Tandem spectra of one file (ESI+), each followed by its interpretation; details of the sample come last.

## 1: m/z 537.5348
184.8919,536  254.2472,488(C16H32NO+)  256.2686,601  281.2965,1474(C18H37N2+)  282.2483,677  282.2796,9999(C18H36NO+)
283.2856,1659  299.3019,1745  300.3091,753
Call: [M+H]+ of C34H68N2O2; a weak lead is N-[2-(hexadecanoylamino)ethyl]hexadecanamide, CCCCCCCCCCCCCCCC(=O)NCCNC(=O)CCCCCCCCCCCCCCC or something close to it. Class: Fatty Acyls. Observed at 9.5 min.
Structure candidates for C34H68N2O2 [M+H]+, most likely first: N-[2-(hexadecanoylamino)ethyl]hexadecanamide, CCCCCCCCCCCCCCCC(=O)NCCNC(=O)CCCCCCCCCCCCCCC 67%; not listed 33%

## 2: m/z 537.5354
184.8893,293  185.8851,282  281.2964,2074(C18H37N2+)  282.2802,9999(C18H36NO+)  283.2812,1185  299.3065,1542(C18H39N2O+)
300.3024,343  371.1642,307  408.7849,271
Call: [M+H]+ of C34H68N2O2; a weak lead is N-[2-(hexadecanoylamino)ethyl]hexadecanamide, CCCCCCCCCCCCCCCC(=O)NCCNC(=O)CCCCCCCCCCCCCCC or something close to it. Observed at 9.6 min.
Structure candidates for C34H68N2O2 [M+H]+, most likely first: N-[2-(hexadecanoylamino)ethyl]hexadecanamide, CCCCCCCCCCCCCCCC(=O)NCCNC(=O)CCCCCCCCCCCCCCC 68%; not listed 32%

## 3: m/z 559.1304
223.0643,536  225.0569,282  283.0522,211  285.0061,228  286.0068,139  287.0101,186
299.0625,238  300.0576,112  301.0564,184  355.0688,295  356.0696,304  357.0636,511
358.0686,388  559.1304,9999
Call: Reads as siloxane background ion. A better scan would help confirm this. Observed at 8.7 min.

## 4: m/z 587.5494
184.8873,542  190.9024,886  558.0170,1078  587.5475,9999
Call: Ion formula C36H72N2NaO2+; adduct and structure open. This ion alone may not settle the call. Observed at 9.8 min.

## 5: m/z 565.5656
281.2940,2174(C18H37N2+)  282.2798,9999(C18H36NO+)  283.2832,2143  284.2870,297  299.3049,2602(C18H39N2O+)  300.3132,539
309.3268,1831(C20H41N2+)  310.3103,9677(C20H40NO+)  311.3159,1811  312.3244,577  327.3375,2571(C20H43N2O+)  328.3392,643
563.3755,395  565.5623,577(precursor)
Call: [M+H]+ of C36H72N2O2; probably N-[2-(hexadecanoylamino)ethyl]octadecanamide, CCCCCCCCCCCCCCCCCC(=O)NCCNC(=O)CCCCCCCCCCCCCCC or a near isomer. Observed at 9.7 min.
Structure candidates for C36H72N2O2 [M+H]+, most likely first: N-[2-(hexadecanoylamino)ethyl]octadecanamide, CCCCCCCCCCCCCCCCCC(=O)NCCNC(=O)CCCCCCCCCCCCCCC 73%; not listed 27%

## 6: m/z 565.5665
281.2953,2157(C18H37N2+)  282.2790,9691(C18H36NO+)  283.2812,2546  284.2853,512  299.3050,1846(C18H39N2O+)  300.3094,771
309.3266,1835(C20H41N2+)  310.3106,9999(C20H40NO+)  311.3141,2400  312.3202,330  327.3403,2218  328.3354,228
565.5687,742(precursor)
Call: [M+H]+ of C36H72N2O2; probably N-[2-(hexadecanoylamino)ethyl]octadecanamide, CCCCCCCCCCCCCCCCCC(=O)NCCNC(=O)CCCCCCCCCCCCCCC or a near isomer. Observed at 9.8 min.
Structure candidates for C36H72N2O2 [M+H]+, most likely first: N-[2-(hexadecanoylamino)ethyl]octadecanamide, CCCCCCCCCCCCCCCCCC(=O)NCCNC(=O)CCCCCCCCCCCCCCC 73%; not listed 27%

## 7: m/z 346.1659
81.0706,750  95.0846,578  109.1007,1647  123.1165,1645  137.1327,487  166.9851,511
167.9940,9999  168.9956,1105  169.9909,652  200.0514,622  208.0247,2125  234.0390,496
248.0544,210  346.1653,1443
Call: No formula scored well. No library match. Observed at 9.5 min.

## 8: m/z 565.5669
281.2960,1670(C18H37N2+)  282.2796,9999(C18H36NO+)  283.2836,1836  299.3057,1764(C18H39N2O+)  300.3088,517  309.3270,1575(C20H41N2+)
310.3102,9877(C20H40NO+)  311.3140,2422  312.3207,358  327.3356,2066(C20H43N2O+)  328.3387,441  565.5667,774(precursor)
Call: [M+H]+ of C36H72N2O2; probably N-[2-(hexadecanoylamino)ethyl]octadecanamide, CCCCCCCCCCCCCCCCCC(=O)NCCNC(=O)CCCCCCCCCCCCCCC or a near isomer. Class: Fatty Acyls. Observed at 9.8 min.
Structure candidates for C36H72N2O2 [M+H]+, most likely first: N-[2-(hexadecanoylamino)ethyl]octadecanamide, CCCCCCCCCCCCCCCCCC(=O)NCCNC(=O)CCCCCCCCCCCCCCC 73%; not listed 27%

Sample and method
Mass spectrometer: maXis
Method: C18 positive ESI maXis
Material: standard mix
Run type: standard
Study: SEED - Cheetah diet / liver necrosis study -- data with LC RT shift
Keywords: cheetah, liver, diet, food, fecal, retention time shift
